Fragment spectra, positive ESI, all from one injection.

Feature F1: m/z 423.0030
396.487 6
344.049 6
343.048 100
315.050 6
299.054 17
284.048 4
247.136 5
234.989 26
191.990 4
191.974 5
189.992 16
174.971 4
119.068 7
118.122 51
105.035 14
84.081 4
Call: Neutral losses: SO3 to 343.048. Small ions: 118.122 C6H16NO+.

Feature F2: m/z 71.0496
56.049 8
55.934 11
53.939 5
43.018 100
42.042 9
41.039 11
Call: Tentative composition C4H7O+. Confidence 0.72.
Candidates for C4H6O [M+H]+, with the chance of each: 0.07 Methyl vinyl ketone, C=CC(C)=O; 0.04 Methacrolein, C=C(C)C=O; 0.89 other
Annotated peaks: m/z 43.018 C2H3O+ loss of C2H4; m/z 41.039 C3H5+ loss of CH2O

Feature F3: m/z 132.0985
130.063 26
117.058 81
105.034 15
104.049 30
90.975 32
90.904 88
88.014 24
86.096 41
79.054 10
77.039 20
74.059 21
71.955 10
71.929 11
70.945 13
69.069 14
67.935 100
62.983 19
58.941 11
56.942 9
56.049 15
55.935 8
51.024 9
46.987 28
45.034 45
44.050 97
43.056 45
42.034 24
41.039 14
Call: Small ions: 74.059 C3H8NO+, 56.049 C3H6N+.

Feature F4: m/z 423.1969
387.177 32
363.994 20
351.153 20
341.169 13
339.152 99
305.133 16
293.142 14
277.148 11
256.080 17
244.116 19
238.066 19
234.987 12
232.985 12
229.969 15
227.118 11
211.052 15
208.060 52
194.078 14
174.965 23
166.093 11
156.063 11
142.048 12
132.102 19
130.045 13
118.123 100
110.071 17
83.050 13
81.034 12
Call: Neutral losses: 2 H2O to 387.177. Small ions: 118.123 C6H16NO+, 83.050 C5H7O+, 81.034 C5H5O+.

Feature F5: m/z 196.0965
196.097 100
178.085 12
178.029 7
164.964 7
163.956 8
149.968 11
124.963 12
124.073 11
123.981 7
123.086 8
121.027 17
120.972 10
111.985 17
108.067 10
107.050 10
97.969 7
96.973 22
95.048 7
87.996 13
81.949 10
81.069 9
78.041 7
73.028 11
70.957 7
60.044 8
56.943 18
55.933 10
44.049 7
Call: C10H14NO3+; most likely C10H13NO3 as [M+H]+. No structure assigned.

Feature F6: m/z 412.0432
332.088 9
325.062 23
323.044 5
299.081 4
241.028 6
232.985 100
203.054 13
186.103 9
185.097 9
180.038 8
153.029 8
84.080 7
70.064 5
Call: Small ions: 84.080 C5H10N+, 70.064 C4H8N+.

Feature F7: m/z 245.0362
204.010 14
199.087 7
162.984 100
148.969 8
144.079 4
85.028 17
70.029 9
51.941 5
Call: Ranked ion formulas (unconfirmed): C12H9N2O2S+ (54% of fragment height).

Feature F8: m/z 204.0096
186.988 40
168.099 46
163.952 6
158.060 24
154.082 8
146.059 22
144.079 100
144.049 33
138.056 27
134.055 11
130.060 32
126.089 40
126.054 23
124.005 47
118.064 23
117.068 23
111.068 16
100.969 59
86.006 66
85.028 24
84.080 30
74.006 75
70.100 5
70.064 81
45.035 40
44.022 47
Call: Small ions: 45.035 C2H5O+.

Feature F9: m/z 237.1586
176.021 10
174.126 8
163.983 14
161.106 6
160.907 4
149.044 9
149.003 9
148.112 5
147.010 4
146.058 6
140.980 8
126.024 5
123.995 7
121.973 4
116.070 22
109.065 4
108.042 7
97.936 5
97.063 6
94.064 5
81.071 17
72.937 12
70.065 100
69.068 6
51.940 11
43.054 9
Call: Tentative composition C13H21N2O2+. Likely class: Carboxylic acids and derivatives. Confidence 0.54.
Annotated peaks: m/z 174.126 C12H16N+ loss of CH5NO2; m/z 161.106 C10H13N2+ loss of C3H8O2; m/z 148.112 C10H14N+ loss of C3H7NO2; m/z 116.070 C5H10NO2+; m/z 109.065 C7H9O+; m/z 94.064 C6H8N+; m/z 81.071 C6H9+; m/z 70.065 C4H8N+; m/z 43.054 C3H7+

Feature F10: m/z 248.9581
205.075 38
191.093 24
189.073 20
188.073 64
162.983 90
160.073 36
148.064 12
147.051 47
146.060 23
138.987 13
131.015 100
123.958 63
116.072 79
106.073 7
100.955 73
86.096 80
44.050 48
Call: Small ions: 44.050 C2H6N+.

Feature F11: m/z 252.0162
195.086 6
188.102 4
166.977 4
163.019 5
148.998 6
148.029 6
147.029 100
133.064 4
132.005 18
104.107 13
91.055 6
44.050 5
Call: Small ions: 91.055 C7H7+, 44.050 C2H6N+.

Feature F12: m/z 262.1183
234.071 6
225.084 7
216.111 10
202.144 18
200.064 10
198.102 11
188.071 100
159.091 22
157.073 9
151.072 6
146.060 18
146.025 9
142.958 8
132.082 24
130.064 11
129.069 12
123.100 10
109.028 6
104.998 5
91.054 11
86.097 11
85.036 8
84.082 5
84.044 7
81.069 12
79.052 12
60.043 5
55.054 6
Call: [M+H]+ of C13H15N3O3; probably Glycyl-tryptophan, NCC(=O)NC(Cc1c[nH]c2ccccc12)C(=O)O or a near isomer. Likely class: Carboxylic acids and derivatives. Confidence 0.80.
Candidates for C13H15N3O3 [M+H]+, with the chance of each: 0.80 Glycyl-tryptophan, NCC(=O)NC(Cc1c[nH]c2ccccc12)C(=O)O; 0.20 other
Annotated peaks: m/z 216.111 C12H14N3O+ loss of CH2O2; m/z 198.102 C12H12N3+ loss of CH2O2 + H2O; m/z 188.071 C11H10NO2+ loss of C2H6N2O; m/z 159.091 C10H11N2+; m/z 146.060 C9H8NO+; m/z 132.082 C9H10N+; m/z 130.064 C9H8N+; m/z 129.069 C10H9+; m/z 109.028 C6H5O2+; m/z 91.054 C7H7+; m/z 86.097 C5H12N+; m/z 84.082 C5H10N+; m/z 84.044 C4H6NO+; m/z 81.069 C6H9+; m/z 60.043 C2H6NO+; m/z 55.054 C4H7+

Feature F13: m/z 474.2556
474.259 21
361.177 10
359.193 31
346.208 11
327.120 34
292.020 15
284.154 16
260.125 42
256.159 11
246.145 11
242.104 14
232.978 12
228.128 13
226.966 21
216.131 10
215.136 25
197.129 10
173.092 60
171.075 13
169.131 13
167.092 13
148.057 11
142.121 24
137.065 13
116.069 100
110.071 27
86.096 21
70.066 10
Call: Small ions: 116.069 C5H10NO2+, 86.096 C5H12N+, 70.066 C4H8N+. Often a marker: 86.096 (leucine or isoleucine immonium); isomers are possible.

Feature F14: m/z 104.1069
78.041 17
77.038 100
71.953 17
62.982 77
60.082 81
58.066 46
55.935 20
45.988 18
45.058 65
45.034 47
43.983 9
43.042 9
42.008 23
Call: Composition C5H14NO+; not identified further. Some main peaks are unassigned, so the spectrum may be mixed.

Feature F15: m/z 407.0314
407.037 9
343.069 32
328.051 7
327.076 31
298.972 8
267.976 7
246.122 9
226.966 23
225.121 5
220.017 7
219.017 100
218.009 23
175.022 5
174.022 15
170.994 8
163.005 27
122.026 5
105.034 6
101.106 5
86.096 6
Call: Neutral losses: SO3 to 327.076. Small ions: 86.096 C5H12N+.

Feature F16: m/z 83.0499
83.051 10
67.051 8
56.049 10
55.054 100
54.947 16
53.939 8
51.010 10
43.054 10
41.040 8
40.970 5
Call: Neutral losses: CO to 55.054. Small ions: 55.054 C4H7+, 43.054 C3H7+, 41.040 C3H5+.

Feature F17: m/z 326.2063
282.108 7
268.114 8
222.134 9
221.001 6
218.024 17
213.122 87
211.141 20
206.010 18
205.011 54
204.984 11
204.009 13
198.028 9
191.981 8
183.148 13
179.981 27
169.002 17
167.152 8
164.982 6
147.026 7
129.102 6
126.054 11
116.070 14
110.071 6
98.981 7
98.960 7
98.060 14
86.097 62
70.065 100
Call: C16H28N3O4+; most likely C16H27N3O4 as [M+H]+. No structure assigned. Confidence 0.84.
Candidates for C16H27N3O4 [M+H]+, with the chance of each: 0.29 Ile-Pro-Pro, CCC(C)C(N)C(=O)N1CCCC1C(=O)N1CCCC1C(=O)O; 0.25 Leu-Pro-Pro, CC(C)CC(N)C(=O)N1CCCC1C(=O)N1CCCC1C(=O)O; 0.46 other
Annotated peaks: m/z 213.122 C10H17N2O3+; m/z 183.148 C10H19N2O+; m/z 129.102 C6H13N2O+; m/z 126.054 C6H8NO2+; m/z 116.070 C5H10NO2+; m/z 110.071 C5H8N3+; m/z 98.060 C5H8NO+; m/z 86.097 C5H12N+; m/z 70.065 C4H8N+

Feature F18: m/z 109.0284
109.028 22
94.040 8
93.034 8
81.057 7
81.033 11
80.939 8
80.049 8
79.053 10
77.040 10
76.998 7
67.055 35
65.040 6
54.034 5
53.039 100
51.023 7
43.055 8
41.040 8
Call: C6H5O2+; most likely C6H4O2 as [M+H]+. No structure assigned. Confidence 0.81.
Annotated peaks: m/z 109.028 C6H5O2+ (precursor); m/z 81.033 C5H5O+ loss of CO; m/z 65.040 C5H5+ loss of CO2; m/z 53.039 C4H5+ loss of C2O2; m/z 51.023 C4H3+ loss of C2H2O2

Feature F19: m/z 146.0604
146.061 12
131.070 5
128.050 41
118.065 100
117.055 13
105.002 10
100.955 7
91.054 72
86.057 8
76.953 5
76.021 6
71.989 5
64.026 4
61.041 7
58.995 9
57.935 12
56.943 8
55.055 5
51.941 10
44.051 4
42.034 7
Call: Composition C9H8NO+; not identified further. A better scan would help confirm this. Confidence 0.94.
Annotated peaks: m/z 146.061 C9H8NO+ (precursor); m/z 128.050 C9H6N+ loss of H2O; m/z 118.065 C8H8N+ loss of CO; m/z 91.054 C7H7+ loss of C2HNO; m/z 42.034 C2H4N+

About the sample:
Species: Homo sapiens
MS platform: 6545 Q-TOF LC/MS
Dataset: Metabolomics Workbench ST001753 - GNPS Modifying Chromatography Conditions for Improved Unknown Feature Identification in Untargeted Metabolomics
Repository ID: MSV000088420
